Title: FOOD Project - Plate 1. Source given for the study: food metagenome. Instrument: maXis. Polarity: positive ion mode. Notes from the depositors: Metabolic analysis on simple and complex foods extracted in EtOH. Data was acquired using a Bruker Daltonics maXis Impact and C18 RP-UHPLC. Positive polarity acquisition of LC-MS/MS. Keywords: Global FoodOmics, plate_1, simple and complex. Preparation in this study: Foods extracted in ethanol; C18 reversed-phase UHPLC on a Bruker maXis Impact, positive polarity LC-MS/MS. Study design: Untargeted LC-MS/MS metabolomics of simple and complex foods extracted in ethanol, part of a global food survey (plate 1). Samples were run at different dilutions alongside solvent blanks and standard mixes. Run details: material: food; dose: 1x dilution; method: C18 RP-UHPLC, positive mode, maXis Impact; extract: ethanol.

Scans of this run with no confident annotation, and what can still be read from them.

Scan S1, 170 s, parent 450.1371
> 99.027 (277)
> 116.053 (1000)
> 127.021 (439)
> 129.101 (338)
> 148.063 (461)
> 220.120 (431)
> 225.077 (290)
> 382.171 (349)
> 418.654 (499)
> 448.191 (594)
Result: Likely formula C17H27N3O7S2 ([M+H]+, ion C17H28N3O7S2+). A better scan would help confirm this. (p = 0.70).
Annotated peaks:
99.027 C5H7S+
116.053 C5H10NS+
127.021 C6H7OS+
148.063 C8H8N2O+•
220.120 C12H16N2O2+•

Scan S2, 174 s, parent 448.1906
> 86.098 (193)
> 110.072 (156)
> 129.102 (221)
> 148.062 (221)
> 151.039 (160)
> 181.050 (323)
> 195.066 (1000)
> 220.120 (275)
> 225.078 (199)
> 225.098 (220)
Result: Low-mass fragments fit 129.102 C6H13N2O+.

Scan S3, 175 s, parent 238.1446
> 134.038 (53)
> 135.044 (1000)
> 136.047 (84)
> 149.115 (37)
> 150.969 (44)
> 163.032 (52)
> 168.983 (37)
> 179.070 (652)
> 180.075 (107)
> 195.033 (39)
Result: Losses from the precursor: C3H9N to 179.070. Ranked ion formulas (unconfirmed): C13H20NO3+ 0.39.

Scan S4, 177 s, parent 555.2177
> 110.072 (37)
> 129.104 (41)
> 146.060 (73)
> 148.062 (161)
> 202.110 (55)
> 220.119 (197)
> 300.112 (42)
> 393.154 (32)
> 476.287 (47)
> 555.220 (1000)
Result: Unknown.

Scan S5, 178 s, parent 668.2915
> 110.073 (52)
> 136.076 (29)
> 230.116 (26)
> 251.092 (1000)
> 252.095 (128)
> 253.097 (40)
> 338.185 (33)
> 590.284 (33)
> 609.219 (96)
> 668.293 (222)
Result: Best ion formula, uncertain: C32H46NO14+. (p = 0.65).
Structure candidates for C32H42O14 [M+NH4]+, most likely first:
COc1cc(C=CC(=O)OCCOCCOCCOCCOCCOC(=O)C=Cc2cc(OC)c(O)c(OC)c2)cc(OC)c1O (in silico) 0.20
other 0.80
Annotated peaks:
251.092 C13H15O5+
609.219 C29H37O14+
668.293 C32H46NO14+ precursor

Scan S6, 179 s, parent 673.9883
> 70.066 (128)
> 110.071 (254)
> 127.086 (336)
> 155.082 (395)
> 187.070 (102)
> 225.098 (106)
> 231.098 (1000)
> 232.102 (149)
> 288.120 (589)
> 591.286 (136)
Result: Low-mass fragments fit 155.082 C7H11N2O2+, 110.071 C5H8N3+, 70.066 C4H8N+. Commonly read as 110.071 (histidine immonium), though other structures fit.

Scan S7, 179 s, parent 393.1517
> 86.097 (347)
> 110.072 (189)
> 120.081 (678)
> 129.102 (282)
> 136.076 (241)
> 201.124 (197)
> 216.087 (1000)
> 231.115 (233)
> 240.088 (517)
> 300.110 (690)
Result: [M+H]+ of C16H20N6O6; best candidate, uncertain: COC(=O)NC(C(=O)OC)C(O)Cc1c(C)nc2n(C)c3nc[nH]c3c(=O)n12. (p = 0.51).
Structure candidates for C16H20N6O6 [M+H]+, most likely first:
COC(=O)NC(C(=O)OC)C(O)Cc1c(C)nc2n(C)c3nc[nH]c3c(=O)n12 0.51
other 0.49
Annotated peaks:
86.097 C5H12N+
110.072 C5H8N3+
120.081 C8H10N+
129.102 C6H13N2O+
136.076 C8H10NO+
201.124 C9H17N2O3+
300.110 C14H14N5O3+

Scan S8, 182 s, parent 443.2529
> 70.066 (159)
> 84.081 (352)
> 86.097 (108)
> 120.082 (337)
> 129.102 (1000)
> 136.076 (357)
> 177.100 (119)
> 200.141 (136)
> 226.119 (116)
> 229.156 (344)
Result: Low-mass fragments fit 136.076 C8H10NO+, 129.102 C6H13N2O+, 120.082 C8H10N+, 86.097 C5H12N+, 84.081 C5H10N+, 70.066 C4H8N+. Commonly read as 136.076 (tyrosine immonium), 120.082 (phenylalanine immonium), 84.081 (lysine or pipecolate immonium), though other structures fit.

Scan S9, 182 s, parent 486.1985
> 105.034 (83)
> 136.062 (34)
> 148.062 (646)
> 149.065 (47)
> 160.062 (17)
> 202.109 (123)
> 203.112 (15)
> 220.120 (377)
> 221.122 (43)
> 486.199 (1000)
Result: Best ion formula, uncertain: C23H28N5O7+. (p = 0.90).
Annotated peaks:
105.034 C7H5O+
136.062 C5H6N5+
148.062 C6H6N5+
202.109 C10H12N5+
220.120 C10H14N5O+
486.199 C23H28N5O7+ precursor

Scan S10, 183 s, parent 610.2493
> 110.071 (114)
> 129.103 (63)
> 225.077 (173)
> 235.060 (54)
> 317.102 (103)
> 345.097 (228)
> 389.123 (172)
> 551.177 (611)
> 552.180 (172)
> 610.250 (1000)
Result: Best ion formula, uncertain: C24H40N3O15+. The call may need more than this one scan.

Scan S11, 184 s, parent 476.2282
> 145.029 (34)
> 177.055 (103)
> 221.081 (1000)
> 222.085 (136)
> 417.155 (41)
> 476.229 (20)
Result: Best ion formula, uncertain: C25H34NO8+. (p = 0.62).
Annotated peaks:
177.055 C10H9O3+
221.081 C12H13O4+
417.155 C22H25O8+
476.229 C25H34NO8+ precursor

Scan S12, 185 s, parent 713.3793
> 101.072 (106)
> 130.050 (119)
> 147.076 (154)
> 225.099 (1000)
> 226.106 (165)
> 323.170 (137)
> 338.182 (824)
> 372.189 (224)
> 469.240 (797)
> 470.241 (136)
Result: Low-mass fragments fit 147.076 C5H11N2O3+, 130.050 C5H8NO3+.

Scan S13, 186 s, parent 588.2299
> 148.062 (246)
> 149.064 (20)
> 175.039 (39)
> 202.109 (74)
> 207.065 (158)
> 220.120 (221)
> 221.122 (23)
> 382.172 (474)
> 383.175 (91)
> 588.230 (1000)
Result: Best ion formula, uncertain: C27H34N5O10+. (p = 0.54).
Structure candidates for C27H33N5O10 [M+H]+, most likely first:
COc1cc(C=CC(=O)OCC2OC(OCC(C)=CCNc3ncnc4nc[nH]c34)C(O)C(O)C2O)cc(OC)c1O (in silico) 0.10
other 0.90
Annotated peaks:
148.062 C6H6N5+
175.039 C10H7O3+
202.109 C10H12N5+
207.065 C11H11O4+
220.120 C10H14N5O+
588.230 C27H34N5O10+ precursor

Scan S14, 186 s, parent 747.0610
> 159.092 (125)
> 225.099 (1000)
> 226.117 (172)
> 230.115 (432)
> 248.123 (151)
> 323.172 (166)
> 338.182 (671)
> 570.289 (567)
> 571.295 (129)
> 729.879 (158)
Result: Low-mass fragments fit 159.092 C10H11N2+.

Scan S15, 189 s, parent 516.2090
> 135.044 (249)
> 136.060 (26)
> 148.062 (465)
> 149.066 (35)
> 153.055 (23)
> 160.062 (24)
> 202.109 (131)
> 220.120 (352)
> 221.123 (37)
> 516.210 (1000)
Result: Low-mass fragments fit 153.055 C8H9O3+, 148.062 C6H6N5+.

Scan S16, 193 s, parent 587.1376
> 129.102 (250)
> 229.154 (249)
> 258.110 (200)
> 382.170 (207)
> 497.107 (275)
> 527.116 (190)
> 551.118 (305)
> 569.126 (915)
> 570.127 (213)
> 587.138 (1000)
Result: Losses from the precursor: H2O to 569.126, 2 H2O to 551.118, C2H4O2 to 527.116. Low-mass fragments fit 129.102 C6H13N2O+.

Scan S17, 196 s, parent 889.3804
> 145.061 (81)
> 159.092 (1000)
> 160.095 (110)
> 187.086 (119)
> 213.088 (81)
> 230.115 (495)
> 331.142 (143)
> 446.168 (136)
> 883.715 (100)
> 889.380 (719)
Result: Low-mass fragments fit 159.092 C10H11N2+, 145.061 C5H9N2O3+. Commonly read as 159.092 (tryptophan immonium), though other structures fit.

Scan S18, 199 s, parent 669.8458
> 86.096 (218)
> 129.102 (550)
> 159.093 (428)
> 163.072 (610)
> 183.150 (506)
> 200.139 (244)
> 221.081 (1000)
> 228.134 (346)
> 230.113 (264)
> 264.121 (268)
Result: Low-mass fragments fit 86.096 C5H12N+. Commonly read as 86.096 (leucine or isoleucine immonium), though other structures fit.

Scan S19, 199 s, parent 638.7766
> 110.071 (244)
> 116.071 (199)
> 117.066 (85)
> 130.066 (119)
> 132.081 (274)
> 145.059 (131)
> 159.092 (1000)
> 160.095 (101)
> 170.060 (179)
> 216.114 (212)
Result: Low-mass fragments fit 159.092 C10H11N2+, 132.081 C9H10N+, 130.066 C9H8N+, 117.066 C4H9N2O2+, 116.071 C5H10NO2+, 110.071 C5H8N3+. Commonly read as 159.092 (tryptophan immonium), 110.071 (histidine immonium), though other structures fit.

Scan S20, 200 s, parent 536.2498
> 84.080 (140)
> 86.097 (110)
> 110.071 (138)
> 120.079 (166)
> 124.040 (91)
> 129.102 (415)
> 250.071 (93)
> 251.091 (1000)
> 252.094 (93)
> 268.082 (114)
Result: Low-mass fragments fit 129.102 C6H13N2O+, 124.040 C6H6NO2+, 110.071 C5H8N3+, 86.097 C5H12N+, 84.080 C5H10N+.

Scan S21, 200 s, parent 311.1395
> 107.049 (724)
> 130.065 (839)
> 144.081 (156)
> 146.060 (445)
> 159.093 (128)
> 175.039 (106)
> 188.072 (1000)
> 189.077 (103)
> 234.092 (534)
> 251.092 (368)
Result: [M+H]+ of C18H18N2O3; a weak lead is O=C(O)C(Cc1c[nH]c2ccccc12)NCc1ccc(O)cc1 or something close to it. (p = 0.51).
Structure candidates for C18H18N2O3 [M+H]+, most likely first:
O=C(O)C(Cc1c[nH]c2ccccc12)NCc1ccc(O)cc1 0.28
O=C(O)C(Cc1c[nH]c2ccccc12)NCc1ccccc1O 0.04
other 0.68
Annotated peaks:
107.049 C7H7O+
130.065 C9H8N+
144.081 C10H10N+
146.060 C9H8NO+
159.093 C10H11N2+
175.039 C10H7O3+
188.072 C11H10NO2+
234.092 C16H12NO+

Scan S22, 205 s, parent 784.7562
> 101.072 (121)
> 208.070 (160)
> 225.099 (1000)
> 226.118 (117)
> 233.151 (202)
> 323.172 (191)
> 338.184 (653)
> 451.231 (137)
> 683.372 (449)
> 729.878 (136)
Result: Low-mass fragments fit 101.072 C4H9N2O+.

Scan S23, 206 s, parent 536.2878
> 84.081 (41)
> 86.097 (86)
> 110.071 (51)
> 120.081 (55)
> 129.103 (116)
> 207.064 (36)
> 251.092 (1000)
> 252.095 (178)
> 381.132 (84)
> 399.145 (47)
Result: Low-mass fragments fit 129.103 C6H13N2O+, 120.081 C8H10N+, 110.071 C5H8N3+, 86.097 C5H12N+.

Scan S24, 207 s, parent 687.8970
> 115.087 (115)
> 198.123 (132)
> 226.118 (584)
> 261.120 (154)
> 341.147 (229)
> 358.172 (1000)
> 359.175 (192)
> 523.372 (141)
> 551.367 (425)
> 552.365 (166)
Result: Low-mass fragments fit 115.087 C5H11N2O+.

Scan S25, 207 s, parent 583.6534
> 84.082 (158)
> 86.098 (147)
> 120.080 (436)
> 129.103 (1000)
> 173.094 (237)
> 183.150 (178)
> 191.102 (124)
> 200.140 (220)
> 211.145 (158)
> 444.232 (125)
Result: Low-mass fragments fit 129.103 C6H13N2O+, 84.082 C5H10N+. Commonly read as 84.082 (lysine or pipecolate immonium), though other structures fit.

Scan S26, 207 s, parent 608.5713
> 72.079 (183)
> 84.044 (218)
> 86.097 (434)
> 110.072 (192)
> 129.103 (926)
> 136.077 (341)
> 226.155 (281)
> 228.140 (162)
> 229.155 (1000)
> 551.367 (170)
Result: Low-mass fragments fit 129.103 C6H13N2O+, 110.072 C5H8N3+, 86.097 C5H12N+, 84.044 C4H6NO+. Commonly read as 110.072 (histidine immonium), 86.097 (leucine or isoleucine immonium), 84.044 (glutamate or glutamine fragment), though other structures fit.

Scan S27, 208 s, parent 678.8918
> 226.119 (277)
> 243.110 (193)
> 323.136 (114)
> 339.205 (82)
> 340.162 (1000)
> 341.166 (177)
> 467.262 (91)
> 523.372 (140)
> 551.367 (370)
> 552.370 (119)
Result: Unassigned.

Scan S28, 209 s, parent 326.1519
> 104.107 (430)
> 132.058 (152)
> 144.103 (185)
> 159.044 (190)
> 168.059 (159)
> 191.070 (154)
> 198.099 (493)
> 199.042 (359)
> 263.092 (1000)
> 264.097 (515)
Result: Low-mass fragments fit 104.107 C5H14NO+. Commonly read as 104.107 (choline), though other structures fit.

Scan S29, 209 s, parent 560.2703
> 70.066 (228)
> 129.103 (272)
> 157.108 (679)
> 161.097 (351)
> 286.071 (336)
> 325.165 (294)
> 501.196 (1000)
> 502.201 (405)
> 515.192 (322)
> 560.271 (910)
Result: Losses from the precursor: C3H9N to 501.196. Low-mass fragments fit 157.108 C6H13N4O+, 129.103 C6H13N2O+, 70.066 C4H8N+. Commonly read as 70.066 (proline immonium), though other structures fit.

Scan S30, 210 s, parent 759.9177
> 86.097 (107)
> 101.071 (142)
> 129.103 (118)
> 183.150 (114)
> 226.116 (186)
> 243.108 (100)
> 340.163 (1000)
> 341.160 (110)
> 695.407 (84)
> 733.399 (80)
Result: Low-mass fragments fit 129.103 C6H13N2O+, 101.071 C4H9N2O+, 86.097 C5H12N+.
